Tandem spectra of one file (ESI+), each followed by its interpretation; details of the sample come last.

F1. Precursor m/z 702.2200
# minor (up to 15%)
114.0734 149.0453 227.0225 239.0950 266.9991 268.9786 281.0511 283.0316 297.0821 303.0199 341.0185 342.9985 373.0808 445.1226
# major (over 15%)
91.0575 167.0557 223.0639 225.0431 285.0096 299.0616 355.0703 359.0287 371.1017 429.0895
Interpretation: Reads as siloxane background ion. Confidence 0.95. Elutes at 6.0 min.

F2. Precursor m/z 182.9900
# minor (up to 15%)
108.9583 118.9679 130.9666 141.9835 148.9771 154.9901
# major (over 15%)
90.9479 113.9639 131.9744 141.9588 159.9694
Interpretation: Reads as inorganic or metal-containing ion. Confidence 0.80. Elutes at 6.1 min.

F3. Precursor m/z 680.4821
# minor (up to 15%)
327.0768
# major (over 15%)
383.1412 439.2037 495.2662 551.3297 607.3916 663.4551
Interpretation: Likely Tris(2,4-di-tert-butylphenyl)phosphate, CC(C)(C)c1ccc(OP(=O)(Oc2ccc(C(C)(C)C)cc2C(C)(C)C)Oc2ccc(C(C)(C)C)cc2C(C)(C)C)c(C(C)(C)C)c1 (C42H63O4P, [M+NH4]+). Class: Organic phosphoric acids and derivatives. Confidence 0.84. Elutes at 7.5 min.
Peaks:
  327.0768 = C18H16O4P+
  383.1412 = C22H24O4P+
  439.2037 = C26H32O4P+
  495.2662 = C30H40O4P+ loss of C12H27N
  551.3297 = C34H48O4P+ loss of C8H19N
  607.3916 = C38H56O4P+ loss of C4H11N
  663.4551 = C42H64O4P+ loss of NH3
Possible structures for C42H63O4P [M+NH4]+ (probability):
  Tris(2,4-di-tert-butylphenyl)phosphate, CC(C)(C)c1ccc(OP(=O)(Oc2ccc(C(C)(C)C)cc2C(C)(C)C)Oc2ccc(C(C)(C)C)cc2C(C)(C)C)c(C(C)(C)C)c1 (0.84)
  other (0.16)

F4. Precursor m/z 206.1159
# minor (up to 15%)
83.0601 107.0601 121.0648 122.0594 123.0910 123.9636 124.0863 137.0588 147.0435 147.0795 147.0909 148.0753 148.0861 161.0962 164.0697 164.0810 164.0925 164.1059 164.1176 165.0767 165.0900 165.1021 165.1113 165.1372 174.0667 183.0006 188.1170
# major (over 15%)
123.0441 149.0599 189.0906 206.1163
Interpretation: Mass differences fit C2H2O to 164.1059. Elutes at 7.7 min.

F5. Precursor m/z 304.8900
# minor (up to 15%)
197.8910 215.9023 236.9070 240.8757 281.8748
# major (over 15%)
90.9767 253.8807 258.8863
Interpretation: Reads as inorganic or metal-containing ion. Confidence 0.80. Elutes at 7.7 min.

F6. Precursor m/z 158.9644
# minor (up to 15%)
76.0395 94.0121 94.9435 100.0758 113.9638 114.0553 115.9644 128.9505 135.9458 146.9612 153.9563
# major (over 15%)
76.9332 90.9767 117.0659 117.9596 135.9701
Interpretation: Reads as inorganic or metal-containing ion. Confidence 0.80. Elutes at 7.7 min.

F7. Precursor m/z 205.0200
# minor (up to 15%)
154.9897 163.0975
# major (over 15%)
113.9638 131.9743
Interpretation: Reads as inorganic or metal-containing ion. Confidence 0.80. Elutes at 7.8 min.

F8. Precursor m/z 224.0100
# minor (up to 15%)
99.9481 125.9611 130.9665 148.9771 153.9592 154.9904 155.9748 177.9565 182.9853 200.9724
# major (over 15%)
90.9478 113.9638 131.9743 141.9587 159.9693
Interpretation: Reads as inorganic or metal-containing ion. Confidence 0.80. Elutes at 7.8 min.

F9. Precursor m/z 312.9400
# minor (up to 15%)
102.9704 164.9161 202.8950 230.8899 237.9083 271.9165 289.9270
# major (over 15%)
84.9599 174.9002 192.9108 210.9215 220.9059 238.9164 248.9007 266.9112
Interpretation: Reads as inorganic or metal-containing ion. Confidence 0.80. Elutes at 7.8 min.

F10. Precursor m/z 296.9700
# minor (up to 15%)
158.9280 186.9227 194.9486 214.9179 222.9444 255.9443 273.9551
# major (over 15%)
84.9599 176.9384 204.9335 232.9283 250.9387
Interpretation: Reads as inorganic or metal-containing ion. Confidence 0.80. Elutes at 7.8 min.

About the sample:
Acquired on: Q Exactive
Run type: pooled QC
Title: PCL1606-amyloliquefaciens defin
